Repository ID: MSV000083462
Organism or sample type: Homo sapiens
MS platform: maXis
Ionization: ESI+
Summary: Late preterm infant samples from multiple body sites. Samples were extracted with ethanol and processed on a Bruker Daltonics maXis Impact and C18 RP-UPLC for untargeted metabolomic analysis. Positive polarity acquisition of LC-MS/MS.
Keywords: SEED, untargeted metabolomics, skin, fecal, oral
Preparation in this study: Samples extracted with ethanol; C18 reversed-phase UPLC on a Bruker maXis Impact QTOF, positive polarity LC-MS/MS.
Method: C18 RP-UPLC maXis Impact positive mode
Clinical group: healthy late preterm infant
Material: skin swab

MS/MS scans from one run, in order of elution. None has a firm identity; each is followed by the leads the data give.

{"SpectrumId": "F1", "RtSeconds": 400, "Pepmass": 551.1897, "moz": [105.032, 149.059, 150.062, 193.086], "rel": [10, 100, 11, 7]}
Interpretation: Tentative composition C30H31O10+. This scan alone may not settle the call. (p = 0.80).
Assigned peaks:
105.032 C7H5O+
149.059 C9H9O2+
193.086 C11H13O3+

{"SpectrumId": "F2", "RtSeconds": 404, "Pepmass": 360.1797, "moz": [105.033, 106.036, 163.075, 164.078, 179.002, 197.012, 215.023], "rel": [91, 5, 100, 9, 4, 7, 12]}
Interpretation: Tentatively Di(propylene glycol) dibenzoate, CC(COCC(C)OC(=O)c1ccccc1)OC(=O)c1ccccc1 (C20H22O5, [M+NH4]+). Class: Benzene and substituted derivatives. (p = 0.62).
Ranked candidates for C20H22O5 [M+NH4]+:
Di(propylene glycol) dibenzoate, CC(COCC(C)OC(=O)c1ccccc1)OC(=O)c1ccccc1 0.62
2-(2-benzoyloxypropoxy)propyl benzoate, CC(COC(=O)c1ccccc1)OCC(C)OC(=O)c1ccccc1 0.14
2-(1-benzoyloxypropan-2-yloxy)propyl benzoate, CC(COC(=O)c1ccccc1)OC(C)COC(=O)c1ccccc1 0.06
3-(3-benzoyloxypropoxy)propyl benzoate, O=C(OCCCOCCCOC(=O)c1ccccc1)c1ccccc1 0.04
something else 0.14
Assigned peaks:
105.033 C7H5O+
163.075 C10H11O2+

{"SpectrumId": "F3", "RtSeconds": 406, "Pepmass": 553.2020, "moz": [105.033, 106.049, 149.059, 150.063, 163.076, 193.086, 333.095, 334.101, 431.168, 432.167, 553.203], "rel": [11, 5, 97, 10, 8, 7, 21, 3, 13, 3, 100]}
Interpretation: Likely formula C28H34O10 ([M+Na]+, ion C28H34NaO10+). This scan alone may not settle the call. (p = 0.70).
Ranked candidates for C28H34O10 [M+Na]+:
bis[2-(2-benzoyloxyethoxy)ethyl] hexanedioate, O=C(CCCCC(=O)OCCOCCOC(=O)c1ccccc1)OCCOCCOC(=O)c1ccccc1 0.26
something else 0.74
Assigned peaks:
163.076 C10H11O2+
553.203 precursor

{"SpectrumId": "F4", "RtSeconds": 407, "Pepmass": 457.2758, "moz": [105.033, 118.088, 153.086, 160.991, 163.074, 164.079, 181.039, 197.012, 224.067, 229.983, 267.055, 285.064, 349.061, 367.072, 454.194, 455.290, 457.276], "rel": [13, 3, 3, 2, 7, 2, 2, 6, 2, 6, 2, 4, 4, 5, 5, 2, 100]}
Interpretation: Tentative composition C22H42NaO8+. This scan alone may not settle the call.

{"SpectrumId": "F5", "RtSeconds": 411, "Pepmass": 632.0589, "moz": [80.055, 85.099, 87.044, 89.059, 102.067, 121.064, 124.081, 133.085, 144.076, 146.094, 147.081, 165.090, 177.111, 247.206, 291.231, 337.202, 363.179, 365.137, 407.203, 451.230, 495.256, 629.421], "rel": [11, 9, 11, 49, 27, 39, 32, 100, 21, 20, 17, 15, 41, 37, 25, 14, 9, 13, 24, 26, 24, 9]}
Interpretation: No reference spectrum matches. Formula: undetermined. Fragments with one fitting formula: 89.059 C4H9O2+, 87.044 C4H7O2+. Possible markers: 89.059 (polyethylene glycol unit).

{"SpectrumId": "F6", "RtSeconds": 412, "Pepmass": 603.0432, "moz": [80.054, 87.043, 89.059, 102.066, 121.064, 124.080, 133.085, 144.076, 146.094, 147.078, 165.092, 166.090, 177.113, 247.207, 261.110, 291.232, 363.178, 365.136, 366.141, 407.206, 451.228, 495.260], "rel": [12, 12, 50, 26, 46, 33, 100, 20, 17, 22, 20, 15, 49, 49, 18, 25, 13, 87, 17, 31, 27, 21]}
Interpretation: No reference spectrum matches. Formula: undetermined. Fragments with one fitting formula: 89.059 C4H9O2+, 87.043 C4H7O2+. Possible markers: 89.059 (polyethylene glycol unit).

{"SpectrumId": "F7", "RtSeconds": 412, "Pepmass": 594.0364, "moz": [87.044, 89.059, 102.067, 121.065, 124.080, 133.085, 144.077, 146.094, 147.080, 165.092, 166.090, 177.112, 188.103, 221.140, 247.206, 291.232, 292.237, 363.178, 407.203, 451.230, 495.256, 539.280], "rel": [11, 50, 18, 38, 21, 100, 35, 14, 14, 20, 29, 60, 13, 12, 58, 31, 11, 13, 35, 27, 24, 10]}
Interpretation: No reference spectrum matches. Formula: undetermined. Fragments with one fitting formula: 89.059 C4H9O2+, 87.044 C4H7O2+. Possible markers: 89.059 (polyethylene glycol unit).

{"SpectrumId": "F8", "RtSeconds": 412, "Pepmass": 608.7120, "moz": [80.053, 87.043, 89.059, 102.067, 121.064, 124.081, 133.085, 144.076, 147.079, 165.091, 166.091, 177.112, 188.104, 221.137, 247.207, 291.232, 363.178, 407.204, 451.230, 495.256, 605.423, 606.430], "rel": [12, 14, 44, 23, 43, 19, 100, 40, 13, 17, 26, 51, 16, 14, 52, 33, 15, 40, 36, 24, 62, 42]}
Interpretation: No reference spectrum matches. Formula: undetermined. Fragments with one fitting formula: 89.059 C4H9O2+, 87.043 C4H7O2+. Possible markers: 89.059 (polyethylene glycol unit).
